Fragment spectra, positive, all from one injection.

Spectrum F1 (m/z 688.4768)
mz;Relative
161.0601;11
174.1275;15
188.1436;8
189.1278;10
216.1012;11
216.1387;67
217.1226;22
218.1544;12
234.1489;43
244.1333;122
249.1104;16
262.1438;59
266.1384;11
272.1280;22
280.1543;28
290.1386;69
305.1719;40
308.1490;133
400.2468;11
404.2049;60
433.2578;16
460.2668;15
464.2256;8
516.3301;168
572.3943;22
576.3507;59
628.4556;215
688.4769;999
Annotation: Precursor loses C2H4O2 to 628.4556. By mass alone: 174.1275 C12H16N+. Elutes at 6.1 min.

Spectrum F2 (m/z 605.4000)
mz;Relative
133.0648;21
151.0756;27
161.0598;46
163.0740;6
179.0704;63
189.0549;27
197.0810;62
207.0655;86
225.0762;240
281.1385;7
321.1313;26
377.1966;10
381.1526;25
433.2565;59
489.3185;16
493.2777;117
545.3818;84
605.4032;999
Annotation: Tentative composition C33H58NaO8+. (p = 0.67). Elutes at 6.1 min.
Peak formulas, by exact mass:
605.4032: precursor
545.3818: C31H54NaO6+ (C2H4O2 lost)
493.2777: C25H42NaO8+
489.3185: C27H46NaO6+
433.2565: C23H38NaO6+
381.1526: C17H26NaO8+
321.1313: C15H22NaO6+
225.0762: C11H13O5+
207.0655: C11H11O4+
197.0810: C10H13O4+
189.0549: C11H9O3+
179.0704: C10H11O3+
161.0598: C10H9O2+
151.0756: C9H11O2+
133.0648: C9H9O+

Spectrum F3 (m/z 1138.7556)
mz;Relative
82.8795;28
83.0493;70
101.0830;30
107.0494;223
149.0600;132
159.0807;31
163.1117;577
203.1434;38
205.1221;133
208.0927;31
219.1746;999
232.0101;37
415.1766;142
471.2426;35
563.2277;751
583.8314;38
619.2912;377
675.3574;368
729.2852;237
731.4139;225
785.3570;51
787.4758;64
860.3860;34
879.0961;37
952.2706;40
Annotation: Tentative composition C69H104NO12+. (p = 0.55). Elutes at 6.2 min.
Peak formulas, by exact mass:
787.4758: C48H67O9+
785.3570: C45H53O12+
731.4139: C44H59O9+
415.1766: C23H27O7+
219.1746: C15H23O+
205.1221: C13H17O2+
163.1117: C11H15O+
149.0600: C9H9O2+
107.0494: C7H7O+
83.0493: C5H7O+

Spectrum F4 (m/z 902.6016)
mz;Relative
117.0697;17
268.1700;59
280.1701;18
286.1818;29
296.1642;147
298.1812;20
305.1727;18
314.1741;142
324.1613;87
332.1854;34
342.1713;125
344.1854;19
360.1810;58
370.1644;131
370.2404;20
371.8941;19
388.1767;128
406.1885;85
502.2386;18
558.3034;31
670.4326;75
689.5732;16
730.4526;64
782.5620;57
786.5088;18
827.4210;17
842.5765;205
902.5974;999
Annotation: Precursor loses C2H4O2 to 842.5765. By mass alone: 117.0697 C9H9+. Elutes at 6.2 min.

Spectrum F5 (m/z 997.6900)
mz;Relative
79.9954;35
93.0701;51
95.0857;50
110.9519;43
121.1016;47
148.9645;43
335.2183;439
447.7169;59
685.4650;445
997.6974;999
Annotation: Tentative composition C57H98NaO12+. Elutes at 6.3 min.
Peak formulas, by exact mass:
997.6974: precursor
335.2183: C18H32NaO4+
121.1016: C9H13+
95.0857: C7H11+
93.0701: C7H9+

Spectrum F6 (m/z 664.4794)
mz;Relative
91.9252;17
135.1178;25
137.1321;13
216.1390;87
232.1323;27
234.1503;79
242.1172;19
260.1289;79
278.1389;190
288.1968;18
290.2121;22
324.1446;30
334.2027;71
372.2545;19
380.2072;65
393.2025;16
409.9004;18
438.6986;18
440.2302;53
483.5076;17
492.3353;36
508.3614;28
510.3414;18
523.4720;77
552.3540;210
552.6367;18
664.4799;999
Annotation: Formula candidates: C38H66NO8+ (score 0.56, explains 94%). If right, neutral C38H65NO8, [M+H]+. Under C38H66NO8+: fragments: 552.3540 C30H50NO8+, 523.4720 C33H63O4+, 510.3414 C28H48NO7+, 508.3614 C29H50NO6+, 492.3353 C28H46NO6+, 440.2302 C22H34NO8+, 380.2072 C20H30NO6+, 372.2545 C23H34NO3+, 334.2027 C19H28NO4+, 324.1446 C16H22NO6+, 290.2121 C18H28NO2+, 288.1968 C18H26NO2+, 278.1389 C15H20NO4+, 260.1289 C15H18NO3+, 242.1172 C15H16NO2+, 234.1503 C14H20NO2+, 232.1323 C14H18NO2+, 216.1390 C14H18NO+, 137.1321 C10H17+, 135.1178 C10H15+. Elutes at 6.3 min.

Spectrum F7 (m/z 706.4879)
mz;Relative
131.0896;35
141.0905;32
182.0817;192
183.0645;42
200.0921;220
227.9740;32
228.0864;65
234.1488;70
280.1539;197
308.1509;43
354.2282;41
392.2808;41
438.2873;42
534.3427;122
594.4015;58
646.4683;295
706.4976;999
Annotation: Formula candidates: C40H68NO9+ (score 0.26, explains 92%). Precursor loses C2H4O2 to 646.4683. Elutes at 6.3 min.

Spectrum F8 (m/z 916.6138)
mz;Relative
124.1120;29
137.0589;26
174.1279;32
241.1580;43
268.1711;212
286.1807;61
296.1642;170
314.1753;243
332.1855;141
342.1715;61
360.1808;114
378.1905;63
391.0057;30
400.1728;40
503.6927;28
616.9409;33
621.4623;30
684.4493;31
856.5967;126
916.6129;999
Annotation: By mass alone: 174.1279 C12H16N+, 124.1120 C8H14N+. Elutes at 6.4 min.

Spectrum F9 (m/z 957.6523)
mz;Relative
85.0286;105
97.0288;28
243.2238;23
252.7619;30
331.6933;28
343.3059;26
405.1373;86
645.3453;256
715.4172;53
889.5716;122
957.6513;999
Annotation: By mass alone: 97.0288 C5H5O2+, 85.0286 C4H5O2+. Elutes at 6.5 min.

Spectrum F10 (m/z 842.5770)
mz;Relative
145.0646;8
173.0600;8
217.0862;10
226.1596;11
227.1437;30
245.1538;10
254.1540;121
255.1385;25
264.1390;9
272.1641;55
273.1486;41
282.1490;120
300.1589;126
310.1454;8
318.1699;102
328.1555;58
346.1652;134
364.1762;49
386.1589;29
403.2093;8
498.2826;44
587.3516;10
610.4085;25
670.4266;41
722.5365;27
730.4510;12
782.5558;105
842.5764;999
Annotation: Precursor loses C2H4O2 to 782.5558. Elutes at 6.6 min.

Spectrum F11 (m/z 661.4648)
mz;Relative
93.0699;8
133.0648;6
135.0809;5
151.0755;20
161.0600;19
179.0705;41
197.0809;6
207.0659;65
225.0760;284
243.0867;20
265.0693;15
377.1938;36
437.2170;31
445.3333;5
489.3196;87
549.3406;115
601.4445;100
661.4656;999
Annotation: C37H66NaO8+; most likely C37H66O8 as [M+Na]+. No structure assigned. This scan alone may not settle the call. (p = 0.74). Elutes at 6.8 min.
Peak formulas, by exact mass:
661.4656: precursor
601.4445: C35H62NaO6+ (C2H4O2 lost)
549.3406: C29H50NaO8+
489.3196: C27H46NaO6+
437.2170: C21H34NaO8+
377.1938: C19H30NaO6+
265.0693: C11H14NaO6+
243.0867: C11H15O6+
225.0760: C11H13O5+
207.0659: C11H11O4+
179.0705: C10H11O3+
161.0600: C10H9O2+
151.0755: C9H11O2+

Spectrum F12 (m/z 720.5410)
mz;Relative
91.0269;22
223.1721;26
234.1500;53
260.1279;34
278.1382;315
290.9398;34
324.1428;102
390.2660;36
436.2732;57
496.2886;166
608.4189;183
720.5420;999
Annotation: Formula candidates: C42H74NO8+ (score 0.73, explains 81%). If right, neutral C42H73NO8, [M+H]+. Under C42H74NO8+: peaks explained: 608.4189 C34H58NO8+, 496.2886 C26H42NO8+, 390.2660 C23H36NO4+, 324.1428 C16H22NO6+, 278.1382 C15H20NO4+, 260.1279 C15H18NO3+, 234.1500 C14H20NO2+. Elutes at 7.1 min.

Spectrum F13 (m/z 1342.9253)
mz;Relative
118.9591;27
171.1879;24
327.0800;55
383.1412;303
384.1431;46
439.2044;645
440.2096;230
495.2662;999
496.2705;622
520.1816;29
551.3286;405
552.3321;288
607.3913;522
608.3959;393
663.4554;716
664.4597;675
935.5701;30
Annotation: The ion is C84H130NO8P2+. This ion alone may not settle the call. Much of the strong signal is not assigned to this ion. Elutes at 7.6 min.

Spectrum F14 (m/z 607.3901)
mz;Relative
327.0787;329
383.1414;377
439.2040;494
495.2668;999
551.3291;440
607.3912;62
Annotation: C38H56O4P+; most likely C38H55O4P as [M+H]+. No structure assigned. (p = 0.86). Elutes at 7.6 min.
Peak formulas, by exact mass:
607.3912: precursor
551.3291: C34H48O4P+ (C4H8 lost)
495.2668: C30H40O4P+
439.2040: C26H32O4P+
383.1414: C22H24O4P+
327.0787: C18H16O4P+
Candidates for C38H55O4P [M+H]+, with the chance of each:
CC(C)(C)c1ccc(OP(=O)(Oc2ccc(C(C)(C)C)cc2C(C)(C)C)Oc2ccc(C(C)(C)C)cc2C(C)(C)C)cc1 (in silico) 0.16
(2-tert-butylphenyl) bis(2,4-ditert-butylphenyl) phosphate, CC(C)(C)c1ccc(OP(=O)(Oc2ccccc2C(C)(C)C)Oc2ccc(C(C)(C)C)cc2C(C)(C)C)c(C(C)(C)C)c1 0.04
something else 0.80

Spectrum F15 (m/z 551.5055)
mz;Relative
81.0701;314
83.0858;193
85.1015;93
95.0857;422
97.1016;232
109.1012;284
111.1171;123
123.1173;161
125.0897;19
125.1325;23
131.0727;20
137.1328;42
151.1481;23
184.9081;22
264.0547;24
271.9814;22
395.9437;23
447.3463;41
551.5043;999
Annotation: Tentative composition C35H67O4+. Elutes at 7.7 min.
Peak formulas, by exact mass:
551.5043: precursor
151.1481: C11H19+
137.1328: C10H17+
125.1325: C9H17+
123.1173: C9H15+
111.1171: C8H15+
109.1012: C8H13+
97.1016: C7H13+
95.0857: C7H11+
85.1015: C6H13+
83.0858: C6H11+
81.0701: C6H9+

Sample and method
Species: Bacillus subtilis
Mass spectrometer: Q Exactive
Medium: LB
Material: whole cells
Dataset: Bacilus subtilis fungus interaction II
